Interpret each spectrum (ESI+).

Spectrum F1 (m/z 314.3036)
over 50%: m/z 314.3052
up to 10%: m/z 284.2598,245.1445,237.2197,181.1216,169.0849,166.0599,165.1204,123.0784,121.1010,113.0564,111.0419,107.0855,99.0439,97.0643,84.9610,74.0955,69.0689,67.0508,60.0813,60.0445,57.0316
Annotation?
Fragments with one fitting formula: 107.0855 C8H11+, 74.0955 C4H12N+, 69.0689 C5H9+, 60.0813 C3H10N+, 60.0445 C2H6NO+. No formula scored well. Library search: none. It comes off at 14.1 min.

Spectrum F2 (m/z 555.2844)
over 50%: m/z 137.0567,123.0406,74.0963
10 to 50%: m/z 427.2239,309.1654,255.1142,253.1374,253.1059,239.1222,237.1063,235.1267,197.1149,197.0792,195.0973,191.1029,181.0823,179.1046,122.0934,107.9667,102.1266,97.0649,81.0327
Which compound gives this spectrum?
Fragments with one fitting formula: 102.1266 C6H16N+, 74.0963 C4H12N+. No formula scored well. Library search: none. It comes off at 14.2 min.

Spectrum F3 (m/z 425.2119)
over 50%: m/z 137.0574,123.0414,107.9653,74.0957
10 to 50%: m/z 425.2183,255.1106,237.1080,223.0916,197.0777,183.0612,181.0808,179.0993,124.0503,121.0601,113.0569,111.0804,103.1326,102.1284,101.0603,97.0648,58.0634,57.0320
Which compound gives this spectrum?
Fragments with one fitting formula: 102.1284 C6H16N+, 101.0603 C5H9O2+, 74.0957 C4H12N+. No formula scored well. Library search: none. It comes off at 13.8 min.

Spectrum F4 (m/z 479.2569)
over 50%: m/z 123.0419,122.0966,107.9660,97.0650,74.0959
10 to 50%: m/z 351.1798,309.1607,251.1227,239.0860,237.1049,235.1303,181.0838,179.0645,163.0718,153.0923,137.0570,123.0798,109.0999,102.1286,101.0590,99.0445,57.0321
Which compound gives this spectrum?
Fragments with one fitting formula: 122.0966 C8H12N+, 102.1286 C6H16N+, 99.0445 C5H7O2+, 97.0650 C6H9O+, 74.0959 C4H12N+. No formula scored well. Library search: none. It comes off at 14.1 min.

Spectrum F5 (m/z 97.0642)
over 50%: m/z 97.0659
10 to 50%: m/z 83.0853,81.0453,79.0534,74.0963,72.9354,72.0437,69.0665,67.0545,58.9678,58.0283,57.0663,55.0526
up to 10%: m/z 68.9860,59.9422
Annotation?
Mass differences fit H2O to 79.0534, C2H2O to 55.0526. Fragments with one fitting formula: 81.0453 C4H5N2+, 79.0534 C6H7+, 67.0545 C5H7+. No formula scored well. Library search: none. It comes off at 14.1 min.

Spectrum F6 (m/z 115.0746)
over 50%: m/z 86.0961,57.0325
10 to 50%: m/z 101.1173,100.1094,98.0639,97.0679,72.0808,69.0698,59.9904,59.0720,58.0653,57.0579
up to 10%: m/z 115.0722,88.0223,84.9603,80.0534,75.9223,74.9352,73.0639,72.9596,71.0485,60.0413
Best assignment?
Mass differences fit CH2O2 to 69.0698. Fragments with one fitting formula: 69.0698 C5H9+, 58.0653 C3H8N+, 57.0325 C3H5O+. No formula scored well. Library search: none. It comes off at 14.3 min.

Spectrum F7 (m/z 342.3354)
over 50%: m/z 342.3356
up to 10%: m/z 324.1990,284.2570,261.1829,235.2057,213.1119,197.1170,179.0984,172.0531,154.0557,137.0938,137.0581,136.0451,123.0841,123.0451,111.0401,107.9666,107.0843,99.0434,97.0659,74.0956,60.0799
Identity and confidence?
Fragments with one fitting formula: 74.0956 C4H12N+, 60.0799 C3H10N+. No formula scored well. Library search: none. It comes off at 14.2 min.

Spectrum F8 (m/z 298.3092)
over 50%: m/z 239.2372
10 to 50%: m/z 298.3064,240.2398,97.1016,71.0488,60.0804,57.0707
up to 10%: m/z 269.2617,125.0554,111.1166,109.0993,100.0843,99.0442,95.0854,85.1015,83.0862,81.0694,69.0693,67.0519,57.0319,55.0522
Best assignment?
Ion C19H40NO+, likely [M]+ of C19H40NO; structure open. It comes off at 14.4 min.
Peaks:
  57.0707 C4H9+
  60.0804 C3H10N+
  69.0693 C5H9+
  71.0488 C4H7O+
  83.0862 C6H11+
  85.1015 C6H13+
  95.0854 C7H11+
  97.1016 C7H13+
  111.1166 C8H15+
  239.2372 C16H31O+
Candidates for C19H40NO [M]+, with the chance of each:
  CCCCCCCCCCCCC(=O)CCC[N+](C)(C)C (in silico): 0.15
  trimethyl(5-oxohexadecyl)azanium, CCCCCCCCCCCC(=O)CCCC[N+](C)(C)C: 0.05
  other: 0.80

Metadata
Study organism: Homo sapiens
MS platform: 6545 Q-TOF LC/MS
Title: Metabolomics Workbench ST001610 - GNPS Control (DMSO 0.1%; v/v) and 10 uM DRB18 treated A549 lung cancer cells in vitro for 48 hours
Keywords: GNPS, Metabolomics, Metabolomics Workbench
